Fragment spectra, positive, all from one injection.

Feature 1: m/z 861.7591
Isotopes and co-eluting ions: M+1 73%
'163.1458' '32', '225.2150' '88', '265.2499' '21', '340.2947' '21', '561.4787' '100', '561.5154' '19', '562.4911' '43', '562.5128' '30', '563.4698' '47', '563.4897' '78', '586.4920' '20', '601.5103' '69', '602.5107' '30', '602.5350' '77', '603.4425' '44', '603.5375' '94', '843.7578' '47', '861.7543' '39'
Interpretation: Best ion formula, uncertain: C53H101N2O6+. This ion alone may not settle the call. Confidence 0.79. Retention time: 8.4 min. Collision energy 20.
Annotated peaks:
561.4787: C35H63NO4+•
561.5154: C36H67NO3+•
563.4698: C35H63O5+
563.4897: C35H65NO4+•
601.5103: C38H67NO4+•
602.5350: C35H72NO6+
603.5375: C39H71O4+
843.7578: C53H99N2O5+

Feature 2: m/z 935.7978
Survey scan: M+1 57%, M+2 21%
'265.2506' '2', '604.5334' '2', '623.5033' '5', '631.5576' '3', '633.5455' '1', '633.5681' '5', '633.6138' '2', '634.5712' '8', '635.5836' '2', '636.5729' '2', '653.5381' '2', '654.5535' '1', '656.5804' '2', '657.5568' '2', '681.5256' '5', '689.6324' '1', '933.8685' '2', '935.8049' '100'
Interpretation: The ion is C59H108NaO6+. This ion alone may not settle the call. Retention time: 9.9 min. Collision energy 20.

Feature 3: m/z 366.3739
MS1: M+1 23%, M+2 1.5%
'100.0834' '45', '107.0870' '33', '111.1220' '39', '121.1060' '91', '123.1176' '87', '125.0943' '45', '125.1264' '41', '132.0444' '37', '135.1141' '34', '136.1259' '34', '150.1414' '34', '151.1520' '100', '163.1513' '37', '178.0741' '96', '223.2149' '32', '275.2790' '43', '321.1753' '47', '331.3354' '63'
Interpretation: Small ions: 123.1176 C9H15+. No formula scored well. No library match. Retention time: 3.8 min. Collision energy 20.

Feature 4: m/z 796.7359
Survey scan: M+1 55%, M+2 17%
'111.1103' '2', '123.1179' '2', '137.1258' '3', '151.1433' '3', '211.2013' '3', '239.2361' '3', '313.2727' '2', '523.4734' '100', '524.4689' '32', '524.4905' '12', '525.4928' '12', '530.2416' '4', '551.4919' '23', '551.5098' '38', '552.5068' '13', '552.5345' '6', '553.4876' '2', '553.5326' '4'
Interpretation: The ion is C49H98NO6+. This scan alone may not settle the call. Confidence 0.96. Retention time: 8.6 min. Collision energy 20.
Annotated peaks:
523.4734: C33H63O4+
524.4689: C32H62NO4+
552.5345: C35H70NO3+

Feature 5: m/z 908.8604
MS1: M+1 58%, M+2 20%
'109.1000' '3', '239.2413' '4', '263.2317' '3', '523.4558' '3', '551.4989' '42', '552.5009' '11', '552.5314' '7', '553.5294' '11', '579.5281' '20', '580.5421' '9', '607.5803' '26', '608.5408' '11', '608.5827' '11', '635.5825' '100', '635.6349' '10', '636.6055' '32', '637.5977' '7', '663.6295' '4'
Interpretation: The ion is C57H114NO6+. Class: Glycerolipids. This scan alone may not settle the call. Confidence 0.96. Retention time: 10.6 min. Collision energy 20.
Annotated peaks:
552.5314: C35H70NO3+
635.6349: C42H83O3+

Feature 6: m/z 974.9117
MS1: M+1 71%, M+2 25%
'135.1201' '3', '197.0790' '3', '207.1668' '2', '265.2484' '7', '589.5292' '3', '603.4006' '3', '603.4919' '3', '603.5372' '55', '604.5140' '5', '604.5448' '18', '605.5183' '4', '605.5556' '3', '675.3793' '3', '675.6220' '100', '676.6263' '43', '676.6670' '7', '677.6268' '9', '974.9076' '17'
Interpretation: The ion is C62H120NO6+. This scan alone may not settle the call. Confidence 0.97. Retention time: 11.0 min. Collision energy 20.
Annotated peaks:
603.5372: C39H71O4+
604.5448: C39H72O4+•
974.9076: C62H120NO6+ (precursor)

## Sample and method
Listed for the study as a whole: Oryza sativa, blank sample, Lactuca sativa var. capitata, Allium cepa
Instrument: Waters Xevo G2 Q-Tof
Run details: organism: Oryza sativa; bio material: MAFF:JP205306; tissue: caryopsis; cultivar: Kasalath; biomaterial provider: NARO Genebank
Dataset: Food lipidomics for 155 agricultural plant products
